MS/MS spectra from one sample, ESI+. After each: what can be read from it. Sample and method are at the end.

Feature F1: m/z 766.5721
mz: 124.999, int: 954 C2H6O4P+; mz: 146.981, int: 1550; mz: 175.031, int: 954; mz: 184.074, int: 10000; mz: 189.027, int: 1005; mz: 217.120, int: 1227; mz: 226.950, int: 1857; mz: 233.020, int: 1193 C8H10O6P+; mz: 243.937, int: 988; mz: 424.148, int: 1107; mz: 575.519, int: 1073; mz: 707.502, int: 2231 C41H72O7P+ loss of C3H9N; mz: 708.505, int: 1193 C41H73O7P+•; mz: 766.571, int: 2163 C44H81NO7P+ precursor
Assignment: Tentative composition C44H81NO7P+. Class: Glycerophospholipids. tR 752 s.

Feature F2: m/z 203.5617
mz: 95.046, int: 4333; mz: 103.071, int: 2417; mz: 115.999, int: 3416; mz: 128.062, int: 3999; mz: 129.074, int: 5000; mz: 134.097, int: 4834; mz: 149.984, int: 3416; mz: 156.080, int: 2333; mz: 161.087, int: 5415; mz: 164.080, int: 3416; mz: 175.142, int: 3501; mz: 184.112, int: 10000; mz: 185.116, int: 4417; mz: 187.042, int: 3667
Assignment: Unknown. tR 356 s.

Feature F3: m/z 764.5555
mz: 97.101, int: 1153 C7H13+; mz: 107.090, int: 787; mz: 115.005, int: 865; mz: 146.983, int: 1796; mz: 171.095, int: 831; mz: 184.073, int: 10000; mz: 184.104, int: 953; mz: 389.306, int: 1031 C25H41O3+; mz: 628.555, int: 820; mz: 706.490, int: 953; mz: 708.498, int: 1364 C40H71NO7P+ loss of C4H8; mz: 709.434, int: 865; mz: 709.511, int: 1807; mz: 764.561, int: 876 C44H79NO7P+ precursor
Assignment: Tentatively the lipid PC O-36:6 (C44H78NO7P, [M+H]+). tR 599 s.

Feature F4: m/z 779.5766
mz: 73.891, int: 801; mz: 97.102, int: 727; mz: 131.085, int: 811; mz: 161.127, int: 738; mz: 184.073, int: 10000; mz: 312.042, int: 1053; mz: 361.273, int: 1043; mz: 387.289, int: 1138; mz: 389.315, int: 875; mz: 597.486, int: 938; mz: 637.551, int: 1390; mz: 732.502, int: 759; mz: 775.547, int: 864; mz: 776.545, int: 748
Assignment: Low-mass fragments fit 131.085 C10H11+, 97.102 C7H13+. tR 523 s.

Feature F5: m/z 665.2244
mz: 94.122, int: 515; mz: 136.082, int: 498; mz: 199.134, int: 489 C11H19O3+; mz: 298.140, int: 541 C13H25KNO4+; mz: 336.120, int: 2035 C15H23KNO5+; mz: 350.863, int: 558; mz: 352.093, int: 10000 C18H19KNO4+; mz: 352.143, int: 995; mz: 353.095, int: 2773; mz: 354.098, int: 1107; mz: 354.148, int: 549; mz: 355.091, int: 815; mz: 408.118, int: 515; mz: 504.980, int: 747
Assignment: Tentative composition C36H38KN2O8+. This ion alone may not settle the call. tR 355 s.

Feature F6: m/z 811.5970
mz: 86.098, int: 1218; mz: 184.073, int: 10000; mz: 185.080, int: 1418 C9H13O4+; mz: 185.102, int: 1132; mz: 186.072, int: 903; mz: 196.863, int: 1146; mz: 207.995, int: 1447; mz: 339.293, int: 1031; mz: 366.141, int: 1060; mz: 454.269, int: 1074; mz: 521.272, int: 1089; mz: 552.531, int: 917 C35H70NO3+; mz: 666.469, int: 1189 C37H67N2O6P+•; mz: 796.609, int: 903
Assignment: Tentative composition C45H84N2O8P+. tR 467 s.

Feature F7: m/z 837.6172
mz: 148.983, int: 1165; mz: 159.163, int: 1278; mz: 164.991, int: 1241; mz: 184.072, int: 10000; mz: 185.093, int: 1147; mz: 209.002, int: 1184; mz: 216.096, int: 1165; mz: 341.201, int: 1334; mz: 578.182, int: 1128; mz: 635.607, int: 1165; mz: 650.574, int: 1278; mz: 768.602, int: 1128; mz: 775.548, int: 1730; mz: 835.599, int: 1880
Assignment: Tentatively the lipid PC 40:5 (C48H86NO8P, [M+H]+). The selected precursor is its M+1 isotope peak. tR 533 s.

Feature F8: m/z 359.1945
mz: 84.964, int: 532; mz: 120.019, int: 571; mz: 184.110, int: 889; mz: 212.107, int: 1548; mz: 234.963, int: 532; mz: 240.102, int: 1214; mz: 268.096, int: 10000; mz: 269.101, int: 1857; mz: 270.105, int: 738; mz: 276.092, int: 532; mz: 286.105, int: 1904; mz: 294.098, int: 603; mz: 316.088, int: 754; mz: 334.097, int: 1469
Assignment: Tentative composition C20H27N2O4+. Much of the strong signal is not assigned to this ion. tR 356 s.

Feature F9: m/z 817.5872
mz: 98.058, int: 1385 C3H9NNaO+; mz: 98.101, int: 1428; mz: 138.056, int: 2360 C7H8NO2+; mz: 143.016, int: 1472; mz: 146.979, int: 2078; mz: 184.073, int: 10000; mz: 185.076, int: 3982; mz: 239.236, int: 1559 C16H31O+; mz: 264.260, int: 1688; mz: 301.987, int: 1364; mz: 337.178, int: 1407; mz: 406.926, int: 1364; mz: 757.516, int: 2251 C43H75NaO7P+ loss of C2H8N2; mz: 817.581, int: 2078 C45H83N2NaO7P+ precursor
Assignment: Tentative composition C45H83N2NaO7P+. This ion alone may not settle the call. tR 480 s.

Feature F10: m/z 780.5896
mz: 125.004, int: 1261; mz: 131.083, int: 1725; mz: 133.103, int: 1782; mz: 146.979, int: 1565; mz: 176.070, int: 1145 C10H10NO2+; mz: 184.073, int: 10000; mz: 361.283, int: 1029; mz: 362.280, int: 1203 C19H41NO3P+; mz: 387.288, int: 2290 C25H39O3+; mz: 391.299, int: 1087; mz: 605.534, int: 1145; mz: 637.550, int: 1218; mz: 666.496, int: 1638; mz: 721.486, int: 1072
Assignment: Tentative composition C45H83NO7P+. tR 485 s.

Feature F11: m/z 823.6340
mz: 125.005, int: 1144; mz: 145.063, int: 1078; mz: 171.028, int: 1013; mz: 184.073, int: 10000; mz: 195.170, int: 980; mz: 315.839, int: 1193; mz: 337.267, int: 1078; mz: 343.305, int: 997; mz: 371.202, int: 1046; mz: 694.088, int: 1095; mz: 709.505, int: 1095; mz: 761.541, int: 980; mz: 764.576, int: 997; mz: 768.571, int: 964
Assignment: Tentative composition C48H89NO7P+. The selected precursor is its M+1 isotope peak. tR 499 s.

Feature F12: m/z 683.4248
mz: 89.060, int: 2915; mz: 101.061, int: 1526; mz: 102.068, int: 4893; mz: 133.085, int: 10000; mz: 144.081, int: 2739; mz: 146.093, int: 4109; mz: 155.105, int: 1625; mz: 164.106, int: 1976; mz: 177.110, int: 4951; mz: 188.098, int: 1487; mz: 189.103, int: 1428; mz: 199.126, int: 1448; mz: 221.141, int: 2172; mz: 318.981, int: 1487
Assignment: Low-mass fragments fit 144.081 C10H10N+, 89.060 C4H9O2+. tR 290 s.

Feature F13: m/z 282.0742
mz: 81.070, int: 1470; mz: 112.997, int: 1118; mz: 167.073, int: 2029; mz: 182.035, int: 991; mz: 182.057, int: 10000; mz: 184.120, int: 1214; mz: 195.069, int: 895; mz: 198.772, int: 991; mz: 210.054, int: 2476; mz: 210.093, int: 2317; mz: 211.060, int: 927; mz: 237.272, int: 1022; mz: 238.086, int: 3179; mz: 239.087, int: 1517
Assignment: Mass differences fit CO2 to 238.086. Low-mass fragments fit 81.070 C6H9+. Tentative formulas, best first: C16H12NO4+ (score 0.22, explains 55%). tR 95 s.

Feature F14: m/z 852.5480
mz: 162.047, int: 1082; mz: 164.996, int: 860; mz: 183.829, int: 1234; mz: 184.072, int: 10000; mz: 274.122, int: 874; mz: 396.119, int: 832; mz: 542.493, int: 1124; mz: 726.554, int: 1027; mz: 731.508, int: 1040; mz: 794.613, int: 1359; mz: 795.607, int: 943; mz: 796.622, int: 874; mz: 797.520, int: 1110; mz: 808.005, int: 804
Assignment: Not annotated. tR 490 s.

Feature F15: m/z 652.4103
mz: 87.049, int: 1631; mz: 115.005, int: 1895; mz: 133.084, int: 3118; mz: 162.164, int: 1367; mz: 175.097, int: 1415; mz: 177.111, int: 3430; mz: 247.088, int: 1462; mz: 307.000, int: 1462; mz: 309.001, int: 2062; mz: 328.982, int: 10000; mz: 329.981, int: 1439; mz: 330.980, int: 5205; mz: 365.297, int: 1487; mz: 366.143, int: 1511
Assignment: Tentative composition C28H62NO15+. A better scan would help confirm this. tR 217 s.

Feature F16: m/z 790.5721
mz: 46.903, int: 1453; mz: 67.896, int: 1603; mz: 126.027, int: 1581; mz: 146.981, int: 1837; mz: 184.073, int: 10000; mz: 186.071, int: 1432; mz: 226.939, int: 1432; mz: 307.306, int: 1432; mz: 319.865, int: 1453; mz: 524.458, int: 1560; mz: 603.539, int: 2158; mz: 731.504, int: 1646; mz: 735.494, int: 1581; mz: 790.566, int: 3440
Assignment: Tentative composition C44H82NNaO7P+. This ion alone may not settle the call. tR 612 s.

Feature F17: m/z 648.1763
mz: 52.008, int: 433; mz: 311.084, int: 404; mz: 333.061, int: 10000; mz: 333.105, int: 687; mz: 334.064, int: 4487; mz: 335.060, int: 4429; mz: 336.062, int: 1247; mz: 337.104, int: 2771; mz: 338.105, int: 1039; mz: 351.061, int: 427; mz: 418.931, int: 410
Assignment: Unknown. tR 260 s.

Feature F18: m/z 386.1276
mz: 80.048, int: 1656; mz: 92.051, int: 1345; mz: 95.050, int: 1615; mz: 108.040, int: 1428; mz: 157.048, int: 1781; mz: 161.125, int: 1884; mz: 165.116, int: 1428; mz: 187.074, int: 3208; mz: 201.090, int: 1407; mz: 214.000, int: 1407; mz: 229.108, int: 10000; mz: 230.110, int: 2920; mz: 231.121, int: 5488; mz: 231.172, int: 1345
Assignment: Low-mass fragments fit 95.050 C6H7O+, 92.051 C6H6N+. tR 345 s.

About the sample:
Instrument: maXis
Preparation in this study: Sputum thawed, extracted with ethyl acetate/methanol or ethanol, diluted in methanol with ampicillin standard; UPLC Kinetex C18 column, 0.1% formic acid water/acetonitrile gradient, Bruker maXis impact qTOF.
Run type: pooled QC
Method: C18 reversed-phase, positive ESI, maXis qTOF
Project: Cross Sectional CF Sputum Samples
